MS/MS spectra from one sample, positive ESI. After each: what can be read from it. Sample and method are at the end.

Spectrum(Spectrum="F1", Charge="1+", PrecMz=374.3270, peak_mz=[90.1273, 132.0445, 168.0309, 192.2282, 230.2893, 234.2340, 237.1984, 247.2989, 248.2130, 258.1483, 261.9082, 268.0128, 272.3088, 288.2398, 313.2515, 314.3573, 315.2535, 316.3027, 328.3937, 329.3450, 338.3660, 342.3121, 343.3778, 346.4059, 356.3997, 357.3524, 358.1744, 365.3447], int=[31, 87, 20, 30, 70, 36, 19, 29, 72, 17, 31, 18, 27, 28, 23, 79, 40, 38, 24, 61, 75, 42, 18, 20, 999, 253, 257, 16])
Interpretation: Ion formula C21H44NO4+; adduct and structure open. A better scan would help confirm this. Some main peaks are unassigned, so the spectrum may be mixed. RT 25.1 min.

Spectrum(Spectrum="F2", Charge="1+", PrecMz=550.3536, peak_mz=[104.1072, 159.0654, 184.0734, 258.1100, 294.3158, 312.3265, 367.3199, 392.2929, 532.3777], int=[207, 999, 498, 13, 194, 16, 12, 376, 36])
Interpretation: Tentatively CCCCCCCCCCCCC=COCC(COP(=O)(O)OCCNC(=O)CCCCC)OC(C)=O or a related isomer (C27H52NO8P, [M+H]+). Likely class: Glycerophospholipids. RT 25.3 min.
Peaks: 104.1072 C5H14NO+ | 159.0654 C7H11O4+ | 184.0734 C5H15NO4P+ | 294.3158 C20H40N+ | 392.2929 C20H43NO4P+

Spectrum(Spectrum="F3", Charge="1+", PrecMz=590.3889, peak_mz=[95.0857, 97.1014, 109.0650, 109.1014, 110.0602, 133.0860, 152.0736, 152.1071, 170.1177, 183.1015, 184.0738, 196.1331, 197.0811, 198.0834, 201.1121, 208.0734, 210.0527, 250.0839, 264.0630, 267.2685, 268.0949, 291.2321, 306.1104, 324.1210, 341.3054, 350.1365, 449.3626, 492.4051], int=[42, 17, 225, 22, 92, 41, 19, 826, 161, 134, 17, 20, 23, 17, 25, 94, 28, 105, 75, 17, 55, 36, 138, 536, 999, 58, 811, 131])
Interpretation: Candidate ion formulas, none certain: C30H56NO10+ (score 0.24, explains 97%). RT 25.4 min.

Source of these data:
Species: Mus musculus; MERS coronavirus
MS platform: LTQ Orbitrap Velos
Strain: C57BL/6J-hDPP4
Method: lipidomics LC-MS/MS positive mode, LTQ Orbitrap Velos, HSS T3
Time: day 2
Material: lung
Dose: 5x10^4 pfu
Treatment: icMERS-CoV MA1 infection, 5x10^4 pfu
Project: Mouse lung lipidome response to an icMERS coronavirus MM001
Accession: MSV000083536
